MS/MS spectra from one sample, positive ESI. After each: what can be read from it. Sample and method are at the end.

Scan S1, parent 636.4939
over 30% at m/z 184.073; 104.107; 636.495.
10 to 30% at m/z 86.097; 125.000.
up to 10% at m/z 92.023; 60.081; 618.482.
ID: A weak lead: LPC 26:0, C34H70NO7P, [M+H]+. It comes off at 786 s.
Peak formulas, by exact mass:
m/z 60.081 C3H10N+
m/z 86.097 C5H12N+
m/z 104.107 C5H14NO+
m/z 125.000 C2H6O4P+
m/z 184.073 C5H15NO4P+
m/z 636.495 C34H71NO7P+ precursor

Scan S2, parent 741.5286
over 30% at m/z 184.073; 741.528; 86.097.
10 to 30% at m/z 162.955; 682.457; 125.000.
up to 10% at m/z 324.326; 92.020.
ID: Precursor loses C3H9N to 682.457. By mass alone: 86.097 C5H12N+. It comes off at 792 s.

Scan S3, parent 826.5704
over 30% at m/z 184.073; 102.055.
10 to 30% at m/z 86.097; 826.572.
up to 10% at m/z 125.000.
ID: By mass alone: 102.055 C4H8NO2+, 86.097 C5H12N+. It comes off at 796 s.

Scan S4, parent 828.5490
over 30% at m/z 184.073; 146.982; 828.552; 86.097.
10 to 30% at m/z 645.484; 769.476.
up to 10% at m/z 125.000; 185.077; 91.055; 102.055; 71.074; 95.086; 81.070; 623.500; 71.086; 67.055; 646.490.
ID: Ion formula probably C46H80NNaO8P+. Likely class: Glycerophospholipids. It comes off at 793 s.
Peak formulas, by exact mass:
m/z 67.055 C5H7+
m/z 71.086 C5H11+
m/z 81.070 C6H9+
m/z 86.097 C5H12N+
m/z 91.055 C7H7+
m/z 95.086 C7H11+
m/z 102.055 C4H8NO2+
m/z 146.982 C2H5NaO4P+
m/z 645.484 C34H71NaO7P+ (loss of C12H9NO)
m/z 828.552 C46H80NNaO8P+ precursor

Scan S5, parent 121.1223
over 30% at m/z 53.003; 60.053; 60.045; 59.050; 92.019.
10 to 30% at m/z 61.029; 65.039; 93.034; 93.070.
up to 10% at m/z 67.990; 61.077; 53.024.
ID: By mass alone: 61.077 C2H9N2+. It comes off at 772 s.

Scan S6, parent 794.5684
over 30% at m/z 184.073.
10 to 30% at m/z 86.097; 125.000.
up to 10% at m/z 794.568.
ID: Ion formula probably C45H81NO8P+. It comes off at 792 s.
Peak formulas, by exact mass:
m/z 86.097 C5H12N+
m/z 125.000 C2H6O4P+
m/z 184.073 C5H15NO4P+
m/z 794.568 C45H81NO8P+ precursor

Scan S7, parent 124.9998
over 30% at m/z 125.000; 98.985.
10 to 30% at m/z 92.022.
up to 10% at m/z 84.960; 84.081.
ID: Ion formula probably C2H6O4P+. Possibly formed in the source. It comes off at 806 s.
Peak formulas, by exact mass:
m/z 98.985 H4O4P+ (loss of C2H2)
m/z 125.000 C2H6O4P+ precursor

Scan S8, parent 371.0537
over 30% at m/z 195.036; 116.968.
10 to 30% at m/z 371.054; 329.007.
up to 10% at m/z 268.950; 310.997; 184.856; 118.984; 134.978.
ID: Likely metal adduct ion. It comes off at 785 s.

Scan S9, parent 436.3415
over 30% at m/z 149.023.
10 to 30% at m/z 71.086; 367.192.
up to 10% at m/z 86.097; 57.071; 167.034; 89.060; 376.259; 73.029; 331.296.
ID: C26H46NO4+; most likely C26H42O4 as [M+NH4]+. No structure assigned. Likely class: Benzene and substituted derivatives. It comes off at 789 s.
Peak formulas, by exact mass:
m/z 57.071 C4H9+
m/z 71.086 C5H11+
m/z 73.029 C3H5O2+
m/z 149.023 C8H5O3+
m/z 167.034 C8H7O4+
Chance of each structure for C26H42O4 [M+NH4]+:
Dinonyl phthalate, CCCCCCCCCOC(=O)c1ccccc1C(=O)OCCCCCCCCC, p=0.11
Octyl decyl phthalate, CCCCCCCCCCOC(=O)c1ccccc1C(=O)OCCCCCCCC, p=0.05
1-O-heptyl 2-O-undecyl benzene-1,2-dicarboxylate, CCCCCCCCCCCOC(=O)c1ccccc1C(=O)OCCCCCCC, p=0.04
bis(2-ethylheptyl) benzene-1,2-dicarboxylate, CCCCCC(CC)COC(=O)c1ccccc1C(=O)OCC(CC)CCCCC, p=0.03
other, p=0.77

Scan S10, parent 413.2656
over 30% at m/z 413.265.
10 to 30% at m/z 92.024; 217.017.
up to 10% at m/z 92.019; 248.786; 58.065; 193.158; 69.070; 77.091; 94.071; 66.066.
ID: Ion formula probably C24H38NaO4+. This scan alone may not settle the call. It comes off at 791 s.

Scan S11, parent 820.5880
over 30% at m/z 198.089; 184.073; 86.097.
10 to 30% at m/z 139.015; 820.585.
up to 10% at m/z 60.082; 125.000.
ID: Ion formula probably C47H83NO8P+. It comes off at 783 s.
Peak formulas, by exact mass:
m/z 60.082 C3H10N+
m/z 86.097 C5H12N+
m/z 125.000 C2H6O4P+
m/z 139.015 C3H8O4P+
m/z 184.073 C5H15NO4P+
m/z 198.089 C6H17NO4P+
m/z 820.585 C47H83NO8P+ precursor

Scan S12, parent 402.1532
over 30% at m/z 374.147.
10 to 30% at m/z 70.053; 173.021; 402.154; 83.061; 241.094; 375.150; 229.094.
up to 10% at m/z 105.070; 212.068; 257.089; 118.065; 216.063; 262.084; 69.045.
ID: By mass alone: 105.070 C8H9+, 83.061 C4H7N2+. It comes off at 788 s.

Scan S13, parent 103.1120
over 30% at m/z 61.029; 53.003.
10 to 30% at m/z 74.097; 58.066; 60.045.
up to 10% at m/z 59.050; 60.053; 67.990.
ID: By mass alone: 74.097 C4H12N+, 59.050 C3H7O+. It comes off at 779 s.

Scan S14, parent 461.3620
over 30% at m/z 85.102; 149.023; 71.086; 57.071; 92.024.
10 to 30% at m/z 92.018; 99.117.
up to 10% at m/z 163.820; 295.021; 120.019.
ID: Tentatively CC(C)CCCCCCCCOC(=O)c1ccccc1C(=O)OCCCCCCCC(C)C or a related isomer (C29H48O4, [M+H]+). Likely class: Benzene and substituted derivatives. It comes off at 791 s.
Peak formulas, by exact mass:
m/z 57.071 C4H9+
m/z 71.086 C5H11+
m/z 85.102 C6H13+
m/z 99.117 C7H15+
m/z 149.023 C8H5O3+
Chance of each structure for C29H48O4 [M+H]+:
CC(C)CCCCCCCCOC(=O)c1ccccc1C(=O)OCCCCCCCC(C)C, p=0.16
1-O-decyl 2-O-undecyl benzene-1,2-dicarboxylate, CCCCCCCCCCCOC(=O)c1ccccc1C(=O)OCCCCCCCCCC, p=0.08
CC(C)CCCCCCCCCCOC(=O)c1ccccc1C(=O)OCCCCCC(C)C, p=0.05
1-O-decyl 2-O-(9-methyldecyl) benzene-1,2-dicarboxylate, CCCCCCCCCCOC(=O)c1ccccc1C(=O)OCCCCCCCCC(C)C, p=0.04
2-O-(8-methylnonyl) 1-O-undecyl benzene-1,2-dicarboxylate, CCCCCCCCCCCOC(=O)c1ccccc1C(=O)OCCCCCCCC(C)C, p=0.03
other, p=0.64

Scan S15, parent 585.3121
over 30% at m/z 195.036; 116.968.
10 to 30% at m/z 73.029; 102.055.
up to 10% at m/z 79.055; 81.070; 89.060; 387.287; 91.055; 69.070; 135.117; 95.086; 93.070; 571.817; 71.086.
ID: By mass alone: 102.055 C4H8NO2+, 91.055 C7H7+, 89.060 C4H9O2+, 81.070 C6H9+, 79.055 C6H7+, 73.029 C3H5O2+, 69.070 C5H9+. It comes off at 792 s.

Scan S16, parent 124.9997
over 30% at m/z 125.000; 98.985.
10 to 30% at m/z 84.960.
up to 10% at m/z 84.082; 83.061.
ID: Ion formula probably C2H6O4P+. Possibly formed in the source. It comes off at 777 s.
Peak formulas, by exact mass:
m/z 98.985 H4O4P+ (loss of C2H2)
m/z 125.000 C2H6O4P+ precursor

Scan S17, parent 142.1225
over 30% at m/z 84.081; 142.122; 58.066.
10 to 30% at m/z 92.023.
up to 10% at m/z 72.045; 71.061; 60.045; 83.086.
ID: C8H16NO+; most likely C8H15NO as [M+H]+. No structure assigned. It comes off at 789 s.
Peak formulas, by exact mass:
m/z 58.066 C3H8N+ (loss of C5H8O)
m/z 60.045 C2H6NO+ (loss of C6H10)
m/z 72.045 C3H6NO+ (loss of C5H10)
m/z 83.086 C6H11+ (loss of C2H5NO)
m/z 84.081 C5H10N+ (loss of C3H6O)
m/z 142.122 C8H16NO+ precursor

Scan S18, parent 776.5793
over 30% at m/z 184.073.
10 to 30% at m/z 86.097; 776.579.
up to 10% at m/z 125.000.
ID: C42H83NO9P+; most likely C42H82NO9P as [M+H]+. No structure assigned. Likely class: Glycerophospholipids. It comes off at 793 s.
Peak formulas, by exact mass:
m/z 86.097 C5H12N+
m/z 125.000 C2H6O4P+
m/z 184.073 C5H15NO4P+
m/z 776.579 C42H83NO9P+ precursor

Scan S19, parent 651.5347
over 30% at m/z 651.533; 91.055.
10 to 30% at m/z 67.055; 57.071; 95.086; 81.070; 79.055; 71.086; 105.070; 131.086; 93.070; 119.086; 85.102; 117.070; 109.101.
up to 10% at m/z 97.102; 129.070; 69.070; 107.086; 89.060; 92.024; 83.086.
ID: Ion formula probably C43H71O4+. It comes off at 769 s.
Peak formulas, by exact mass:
m/z 57.071 C4H9+
m/z 67.055 C5H7+
m/z 69.070 C5H9+
m/z 71.086 C5H11+
m/z 79.055 C6H7+
m/z 81.070 C6H9+
m/z 83.086 C6H11+
m/z 85.102 C6H13+
m/z 91.055 C7H7+
m/z 93.070 C7H9+
m/z 95.086 C7H11+
m/z 97.102 C7H13+
m/z 105.070 C8H9+
m/z 107.086 C8H11+
m/z 109.101 C8H13+
m/z 117.070 C9H9+
m/z 119.086 C9H11+
m/z 129.070 C10H9+
m/z 131.086 C10H11+
m/z 651.533 C43H71O4+ precursor

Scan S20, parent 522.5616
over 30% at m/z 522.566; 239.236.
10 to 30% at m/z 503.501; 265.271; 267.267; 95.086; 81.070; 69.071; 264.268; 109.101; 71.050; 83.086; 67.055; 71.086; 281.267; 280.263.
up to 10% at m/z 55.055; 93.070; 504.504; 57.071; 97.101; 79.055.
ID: By mass alone: 109.101 C8H13+, 97.101 C7H13+, 95.086 C7H11+, 93.070 C7H9+, 83.086 C6H11+, 81.070 C6H9+, 79.055 C6H7+, 71.086 C5H11+, 71.050 C4H7O+, 69.071 C5H9+, 67.055 C5H7+, 55.055 C4H7+. It comes off at 805 s.

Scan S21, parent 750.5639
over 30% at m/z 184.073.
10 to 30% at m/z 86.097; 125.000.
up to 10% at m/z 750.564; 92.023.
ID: Ion formula C40H81NO9P+; adduct and structure open. Likely class: Glycerophospholipids. It comes off at 786 s.
Peak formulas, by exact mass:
m/z 86.097 C5H12N+
m/z 125.000 C2H6O4P+
m/z 184.073 C5H15NO4P+
m/z 750.564 C40H81NO9P+ precursor

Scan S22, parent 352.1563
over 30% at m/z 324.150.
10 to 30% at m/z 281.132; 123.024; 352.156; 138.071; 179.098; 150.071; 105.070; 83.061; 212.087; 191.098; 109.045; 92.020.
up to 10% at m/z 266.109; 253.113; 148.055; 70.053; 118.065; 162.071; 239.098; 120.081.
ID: By mass alone: 118.065 C8H8N+, 105.070 C8H9+, 83.061 C4H7N2+. It comes off at 788 s.

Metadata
Organism: Homo sapiens
MS platform: Q-Exactive MS
Study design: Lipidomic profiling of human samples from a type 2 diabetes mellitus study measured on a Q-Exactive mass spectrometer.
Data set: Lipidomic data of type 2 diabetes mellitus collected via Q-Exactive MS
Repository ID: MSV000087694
